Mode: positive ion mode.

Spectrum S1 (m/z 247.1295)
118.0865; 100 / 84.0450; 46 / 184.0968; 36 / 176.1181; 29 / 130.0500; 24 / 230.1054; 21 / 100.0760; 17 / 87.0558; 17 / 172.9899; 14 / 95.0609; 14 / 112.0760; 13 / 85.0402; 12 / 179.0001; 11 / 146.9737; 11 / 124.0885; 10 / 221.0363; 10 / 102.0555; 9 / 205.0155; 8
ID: Precursor loses C5H7NO3 to 118.0865. Likely formula C10H18N2O5 ([M+H]+, ion C10H19N2O5+). A better scan would help confirm this. Confidence 0.78. Retention time: 0.5 min.
Ranked candidates for C10H18N2O5 [M+H]+: gamma-glutamylvaline, CC(C)C(NC(=O)CCC(N)C(=O)O)C(=O)O, p=0.06; 2-amino-5-[[(1S)-1-carboxybutyl]amino]-5-oxopentanoic acid, CCCC(NC(=O)CCC(N)C(=O)O)C(=O)O, p=0.04; not listed, p=0.90

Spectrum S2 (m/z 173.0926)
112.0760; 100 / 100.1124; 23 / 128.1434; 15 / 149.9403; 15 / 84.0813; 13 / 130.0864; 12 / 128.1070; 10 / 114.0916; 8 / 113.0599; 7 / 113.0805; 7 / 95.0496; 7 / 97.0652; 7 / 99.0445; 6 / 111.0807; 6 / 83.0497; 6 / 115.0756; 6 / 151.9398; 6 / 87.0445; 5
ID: Precursor loses HNCO to 130.0864. Likely formula C7H12N2O3 ([M+H]+, ion C7H13N2O3+). Confidence 0.85. Retention time: 0.5 min.

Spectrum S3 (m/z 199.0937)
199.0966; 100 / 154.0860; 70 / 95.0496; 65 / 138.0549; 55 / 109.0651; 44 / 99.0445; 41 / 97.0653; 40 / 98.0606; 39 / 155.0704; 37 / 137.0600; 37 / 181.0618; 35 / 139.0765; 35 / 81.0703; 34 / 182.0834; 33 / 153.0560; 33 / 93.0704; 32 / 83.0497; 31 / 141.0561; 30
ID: Tentative composition C10H15O4+. Retention time: 0.5 min.

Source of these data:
Listed for the study as a whole: Homo sapiens, environmental samples
Acquired on: Orbitrap (Q-Exactive)
Preparation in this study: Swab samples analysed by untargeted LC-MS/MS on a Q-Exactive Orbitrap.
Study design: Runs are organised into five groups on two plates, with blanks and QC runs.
Material: swab
